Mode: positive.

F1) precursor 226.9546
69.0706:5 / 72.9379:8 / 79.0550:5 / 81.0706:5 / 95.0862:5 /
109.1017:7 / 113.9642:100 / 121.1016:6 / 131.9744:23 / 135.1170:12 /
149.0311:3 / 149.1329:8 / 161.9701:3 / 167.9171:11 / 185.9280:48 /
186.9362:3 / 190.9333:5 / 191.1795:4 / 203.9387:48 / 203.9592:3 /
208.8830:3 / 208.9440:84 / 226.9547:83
Likely inorganic or metal-containing ion. It comes off at 20 s.

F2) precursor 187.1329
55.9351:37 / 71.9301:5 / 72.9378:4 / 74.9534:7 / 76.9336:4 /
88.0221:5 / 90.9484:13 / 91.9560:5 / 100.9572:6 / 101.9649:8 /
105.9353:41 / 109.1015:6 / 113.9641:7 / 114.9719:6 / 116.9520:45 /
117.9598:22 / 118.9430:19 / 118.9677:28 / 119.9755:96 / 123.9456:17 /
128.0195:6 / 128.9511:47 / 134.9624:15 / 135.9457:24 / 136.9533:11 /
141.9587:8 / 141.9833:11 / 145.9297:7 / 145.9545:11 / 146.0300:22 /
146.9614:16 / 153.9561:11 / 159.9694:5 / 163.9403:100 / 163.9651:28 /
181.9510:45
Likely inorganic or metal-containing ion. It comes off at 67 s.

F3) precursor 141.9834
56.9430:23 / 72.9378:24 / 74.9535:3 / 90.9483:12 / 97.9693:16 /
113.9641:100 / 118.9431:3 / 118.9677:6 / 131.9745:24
Likely inorganic or metal-containing ion. It comes off at 141 s.

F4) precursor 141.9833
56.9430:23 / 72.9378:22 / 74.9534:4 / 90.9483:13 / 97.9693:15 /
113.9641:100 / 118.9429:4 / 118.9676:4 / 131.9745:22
Likely inorganic or metal-containing ion. It comes off at 82 s.

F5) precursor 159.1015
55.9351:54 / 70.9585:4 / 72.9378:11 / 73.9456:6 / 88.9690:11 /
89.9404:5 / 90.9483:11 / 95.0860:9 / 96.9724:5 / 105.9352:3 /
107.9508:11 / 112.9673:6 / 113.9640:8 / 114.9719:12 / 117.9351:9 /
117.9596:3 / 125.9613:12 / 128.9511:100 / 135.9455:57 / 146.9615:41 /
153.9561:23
Likely inorganic or metal-containing ion. It comes off at 106 s.

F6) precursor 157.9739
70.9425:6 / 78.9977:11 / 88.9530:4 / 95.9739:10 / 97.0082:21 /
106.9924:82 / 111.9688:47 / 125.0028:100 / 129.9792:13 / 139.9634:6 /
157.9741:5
Neutral losses: CO to 129.9792, CH2O2 to 111.9688. It comes off at 142 s.

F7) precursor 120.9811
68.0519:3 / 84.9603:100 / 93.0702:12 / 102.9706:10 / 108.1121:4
Likely inorganic or metal-containing ion. This scan alone may not settle the call. It comes off at 54 s.

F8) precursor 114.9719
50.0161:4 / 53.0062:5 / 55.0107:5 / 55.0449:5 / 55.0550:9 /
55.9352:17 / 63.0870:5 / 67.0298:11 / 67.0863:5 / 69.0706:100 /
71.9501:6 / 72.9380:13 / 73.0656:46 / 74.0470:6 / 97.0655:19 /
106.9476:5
Not annotated. It comes off at 23 s.

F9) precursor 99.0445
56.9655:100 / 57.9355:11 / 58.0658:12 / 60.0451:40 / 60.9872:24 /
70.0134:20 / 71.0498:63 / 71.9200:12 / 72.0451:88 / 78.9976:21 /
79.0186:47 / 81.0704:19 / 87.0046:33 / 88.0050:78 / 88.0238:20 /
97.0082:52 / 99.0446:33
Neutral losses: CO to 71.0498. Small ions: 71.0498 C4H7O+. It comes off at 155 s.

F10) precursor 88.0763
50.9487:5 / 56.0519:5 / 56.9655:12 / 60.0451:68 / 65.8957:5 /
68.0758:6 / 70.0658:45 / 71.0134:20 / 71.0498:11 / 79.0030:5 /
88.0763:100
Ion C4H10NO+, likely [M+H]+ of C4H9NO; structure open. It comes off at 41 s.
Peak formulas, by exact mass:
- 60.0451 C2H6NO+ (C2H4 lost)
- 70.0658 C4H8N+ (H2O lost)
- 71.0498 C4H7O+ (NH3 lost)
- 88.0763 C4H10NO+ (precursor)
Ranked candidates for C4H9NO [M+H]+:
- N-ethylacetamide, CCNC(C)=O 43%
- 3-methylazetidin-2-ol, CC1CNC1O 6%
- 1-methylazetidin-2-ol, CN1CCC1O 6%
- 2-methylazetidin-2-ol, CC1(O)CCN1 4%
- something else 41%

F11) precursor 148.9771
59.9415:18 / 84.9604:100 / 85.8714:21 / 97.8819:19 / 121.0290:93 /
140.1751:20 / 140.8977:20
Likely inorganic or metal-containing ion. It comes off at 117 s.

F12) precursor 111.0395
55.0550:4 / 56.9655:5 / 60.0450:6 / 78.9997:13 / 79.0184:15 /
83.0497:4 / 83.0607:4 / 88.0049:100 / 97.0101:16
Small ions: 60.0450 C2H6NO+. It comes off at 76 s.

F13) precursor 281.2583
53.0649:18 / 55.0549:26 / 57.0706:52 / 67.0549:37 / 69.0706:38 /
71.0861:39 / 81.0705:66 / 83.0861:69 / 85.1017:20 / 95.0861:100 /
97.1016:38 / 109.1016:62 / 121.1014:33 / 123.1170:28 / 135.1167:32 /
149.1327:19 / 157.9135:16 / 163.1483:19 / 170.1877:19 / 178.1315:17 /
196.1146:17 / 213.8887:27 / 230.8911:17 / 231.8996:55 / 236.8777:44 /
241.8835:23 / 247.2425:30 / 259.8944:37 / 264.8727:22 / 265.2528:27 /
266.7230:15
Candidate ion formulas, none certain: C17H33N2O+, score 0.42. Small ions: 163.1483 C12H19+, 149.1327 C11H17+, 135.1167 C10H15+, 123.1170 C9H15+, 121.1014 C9H13+, 109.1016 C8H13+, 97.1016 C7H13+, 95.0861 C7H11+, 85.1017 C6H13+, 83.0861 C6H11+, 81.0705 C6H9+, 71.0861 C5H11+, 69.0706 C5H9+, 67.0549 C5H7+, 57.0706 C4H9+, 55.0549 C4H7+. It comes off at 153 s.

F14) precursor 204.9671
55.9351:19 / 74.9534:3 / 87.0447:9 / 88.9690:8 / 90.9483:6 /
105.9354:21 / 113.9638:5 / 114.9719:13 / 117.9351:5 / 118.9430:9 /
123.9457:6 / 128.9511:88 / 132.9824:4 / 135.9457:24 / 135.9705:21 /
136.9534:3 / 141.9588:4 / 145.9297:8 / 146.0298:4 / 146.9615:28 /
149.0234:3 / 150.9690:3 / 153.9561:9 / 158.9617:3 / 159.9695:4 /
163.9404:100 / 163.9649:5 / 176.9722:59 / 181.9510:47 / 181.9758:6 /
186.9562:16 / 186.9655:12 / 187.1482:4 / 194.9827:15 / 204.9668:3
Likely inorganic or metal-containing ion. It comes off at 2 s.

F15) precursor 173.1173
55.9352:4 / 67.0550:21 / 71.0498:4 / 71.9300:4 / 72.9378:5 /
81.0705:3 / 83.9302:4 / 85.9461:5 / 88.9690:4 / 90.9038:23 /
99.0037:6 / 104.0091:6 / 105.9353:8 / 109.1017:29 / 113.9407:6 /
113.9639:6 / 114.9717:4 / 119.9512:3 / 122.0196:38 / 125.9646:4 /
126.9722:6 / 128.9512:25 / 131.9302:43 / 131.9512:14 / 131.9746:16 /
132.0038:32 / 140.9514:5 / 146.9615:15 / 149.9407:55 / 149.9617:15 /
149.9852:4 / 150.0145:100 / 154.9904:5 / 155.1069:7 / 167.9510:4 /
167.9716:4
Best ion formula, uncertain: C9H17O3+. This ion alone may not settle the call. Some main peaks are unassigned, so the spectrum may be mixed. It comes off at 113 s.

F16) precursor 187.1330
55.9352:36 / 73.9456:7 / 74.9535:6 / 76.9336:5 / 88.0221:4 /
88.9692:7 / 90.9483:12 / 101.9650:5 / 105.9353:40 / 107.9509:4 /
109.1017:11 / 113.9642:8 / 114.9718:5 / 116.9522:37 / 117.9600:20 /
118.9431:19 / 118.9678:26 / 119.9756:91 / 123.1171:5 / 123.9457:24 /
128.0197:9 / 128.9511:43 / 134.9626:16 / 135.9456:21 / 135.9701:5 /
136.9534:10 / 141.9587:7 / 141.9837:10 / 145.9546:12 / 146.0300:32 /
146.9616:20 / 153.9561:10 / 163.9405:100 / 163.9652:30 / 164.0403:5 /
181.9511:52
Likely inorganic or metal-containing ion. It comes off at 20 s.

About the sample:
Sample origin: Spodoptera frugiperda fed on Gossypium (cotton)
MS platform: Q Exactive
Preparation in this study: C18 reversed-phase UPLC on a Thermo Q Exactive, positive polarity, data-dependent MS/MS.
Material: larval faeces
Method: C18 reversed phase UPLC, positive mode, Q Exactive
Data set: Massive Cotton pos gutcontent faeces
